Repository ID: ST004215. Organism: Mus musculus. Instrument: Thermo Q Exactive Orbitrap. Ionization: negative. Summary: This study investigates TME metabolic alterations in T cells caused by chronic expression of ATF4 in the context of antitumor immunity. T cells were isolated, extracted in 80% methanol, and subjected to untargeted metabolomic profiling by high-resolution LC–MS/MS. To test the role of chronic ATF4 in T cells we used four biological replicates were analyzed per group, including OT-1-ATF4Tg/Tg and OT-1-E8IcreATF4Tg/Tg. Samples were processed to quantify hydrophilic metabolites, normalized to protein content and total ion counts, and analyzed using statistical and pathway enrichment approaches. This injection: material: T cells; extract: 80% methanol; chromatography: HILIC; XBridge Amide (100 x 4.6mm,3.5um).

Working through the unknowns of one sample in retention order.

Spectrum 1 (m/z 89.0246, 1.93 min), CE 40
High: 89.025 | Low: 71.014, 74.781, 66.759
Ion formula C3H5O3-; adduct and structure open. A better scan would help confirm this.

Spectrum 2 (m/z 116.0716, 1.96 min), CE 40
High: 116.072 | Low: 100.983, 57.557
Ion formula probably C5H10NO2-. A better scan would help confirm this.

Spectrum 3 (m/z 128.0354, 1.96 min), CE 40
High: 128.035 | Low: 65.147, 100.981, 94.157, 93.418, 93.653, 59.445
Ion formula C5H6NO3-; adduct and structure open. A better scan would help confirm this.

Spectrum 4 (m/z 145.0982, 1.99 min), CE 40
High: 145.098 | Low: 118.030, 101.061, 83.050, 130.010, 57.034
C6H13N2O2-; most likely C6H14N2O2 as [M-H]-. No structure assigned.
Possible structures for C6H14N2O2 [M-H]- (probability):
- 2-(hydrazinylmethyl)-3-methylbutanoic acid, CC(C)C(CNN)C(=O)O, p=0.14
- 2-(hydrazinylmethyl)pentanoic acid, CCCC(CNN)C(=O)O, p=0.06
- other, p=0.80
Assigned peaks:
- m/z 57.034 C3H5O-
- m/z 83.050 C5H7O-
- m/z 101.061 C5H9O2-
- m/z 145.098 C6H13N2O2- (precursor)

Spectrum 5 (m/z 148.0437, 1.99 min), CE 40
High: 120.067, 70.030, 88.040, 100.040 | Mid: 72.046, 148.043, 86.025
Ion formula C5H10NO2S-; adduct and structure open. Likely class: Carboxylic acids and derivatives.
Assigned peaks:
- m/z 70.030 C3H4NO-
- m/z 72.046 C3H6NO-
- m/z 86.025 C3H4NO2-
- m/z 88.040 C3H6NO2-
- m/z 100.040 C4H6NO2-
- m/z 148.043 C5H10NO2S- (precursor)

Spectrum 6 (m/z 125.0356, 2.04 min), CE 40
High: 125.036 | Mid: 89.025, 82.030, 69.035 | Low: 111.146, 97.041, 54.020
C5H5N2O2-; most likely C5H6N2O2 as [M-H]-. No structure assigned.

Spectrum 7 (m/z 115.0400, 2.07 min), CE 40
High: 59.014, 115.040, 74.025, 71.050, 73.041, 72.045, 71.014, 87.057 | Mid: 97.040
C5H7O3-; most likely C5H8O3 as [M-H]-. No structure assigned.

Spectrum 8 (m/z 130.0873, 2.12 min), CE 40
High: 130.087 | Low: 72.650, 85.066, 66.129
Ion formula C6H12NO2-; adduct and structure open. A better scan would help confirm this.

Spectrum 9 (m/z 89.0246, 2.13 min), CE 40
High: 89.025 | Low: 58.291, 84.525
Ion formula C3H5O3-; adduct and structure open. A better scan would help confirm this.

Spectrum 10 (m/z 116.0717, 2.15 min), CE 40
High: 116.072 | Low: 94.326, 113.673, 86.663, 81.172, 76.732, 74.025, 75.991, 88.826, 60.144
Ion formula C5H10NO2-; adduct and structure open. A better scan would help confirm this.

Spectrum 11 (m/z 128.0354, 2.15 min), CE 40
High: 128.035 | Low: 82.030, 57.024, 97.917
Ion formula C5H6NO3-; adduct and structure open.

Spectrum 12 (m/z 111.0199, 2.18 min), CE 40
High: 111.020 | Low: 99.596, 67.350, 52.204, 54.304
Ion formula C4H3N2O2-; adduct and structure open. A better scan would help confirm this.

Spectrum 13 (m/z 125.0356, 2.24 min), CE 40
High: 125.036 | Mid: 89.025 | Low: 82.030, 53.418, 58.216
Ion formula C5H5N2O2-; adduct and structure open. A better scan would help confirm this.

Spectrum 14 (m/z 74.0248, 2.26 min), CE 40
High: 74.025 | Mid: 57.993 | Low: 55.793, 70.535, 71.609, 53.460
Likely Acetohydroxamic acid, CC(=O)NO (C2H5NO2, [M-H]-). A better scan would help confirm this.
Possible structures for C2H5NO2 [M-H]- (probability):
- Acetohydroxamic acid, CC(=O)NO, p=0.75
- other, p=0.25
Assigned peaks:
- m/z 57.993 CNO2-
- m/z 74.025 C2H4NO2- (precursor)

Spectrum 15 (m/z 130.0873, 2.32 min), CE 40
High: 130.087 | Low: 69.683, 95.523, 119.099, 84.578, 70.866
Ion formula probably C6H12NO2-. A better scan would help confirm this.

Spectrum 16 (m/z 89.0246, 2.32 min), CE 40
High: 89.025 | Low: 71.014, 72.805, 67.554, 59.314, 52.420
Ion formula C3H5O3-; adduct and structure open. Possibly formed in the source.

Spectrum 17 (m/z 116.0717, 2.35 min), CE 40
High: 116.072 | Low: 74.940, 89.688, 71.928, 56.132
Ion formula C5H10NO2-; adduct and structure open. A better scan would help confirm this.

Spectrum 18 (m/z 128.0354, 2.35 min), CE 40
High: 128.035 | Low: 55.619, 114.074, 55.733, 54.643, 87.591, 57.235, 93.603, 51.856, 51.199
Ion formula C5H6NO3-; adduct and structure open. A better scan would help confirm this.

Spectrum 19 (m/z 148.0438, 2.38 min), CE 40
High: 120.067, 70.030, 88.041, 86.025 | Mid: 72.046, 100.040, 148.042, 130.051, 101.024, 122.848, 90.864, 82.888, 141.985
Ion formula C5H10NO2S-; adduct and structure open.
Assigned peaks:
- m/z 70.030 C3H4NO-
- m/z 72.046 C3H6NO-
- m/z 86.025 C3H4NO2-
- m/z 88.041 C3H6NO2-
- m/z 100.040 C4H6NO2-
- m/z 148.042 C5H10NO2S- (precursor)

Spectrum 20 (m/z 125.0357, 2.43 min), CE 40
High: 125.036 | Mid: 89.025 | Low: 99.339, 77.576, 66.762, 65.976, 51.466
Ion formula C5H5N2O2-; adduct and structure open. A better scan would help confirm this.

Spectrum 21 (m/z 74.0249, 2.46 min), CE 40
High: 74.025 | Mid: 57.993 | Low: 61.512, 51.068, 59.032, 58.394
Tentatively Acetohydroxamic acid, CC(=O)NO (C2H5NO2, [M-H]-). Likely class: Carboxylic acids and derivatives.
Possible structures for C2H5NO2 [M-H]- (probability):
- Acetohydroxamic acid, CC(=O)NO, p=0.54
- other, p=0.46
Assigned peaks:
- m/z 57.993 CNO2-
- m/z 74.025 C2H4NO2- (precursor)

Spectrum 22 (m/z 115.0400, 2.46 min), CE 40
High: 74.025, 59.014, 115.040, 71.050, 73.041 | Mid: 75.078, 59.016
C5H7O3-; most likely C5H8O3 as [M-H]-. No structure assigned.

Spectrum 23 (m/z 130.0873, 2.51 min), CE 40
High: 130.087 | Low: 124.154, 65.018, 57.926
Ion formula C6H12NO2-; adduct and structure open.

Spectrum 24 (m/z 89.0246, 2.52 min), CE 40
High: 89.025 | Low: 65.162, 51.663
Ion formula C3H5O3-; adduct and structure open. A better scan would help confirm this.

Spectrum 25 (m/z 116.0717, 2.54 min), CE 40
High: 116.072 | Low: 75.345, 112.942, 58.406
Ion formula C5H10NO2-; adduct and structure open. A better scan would help confirm this.
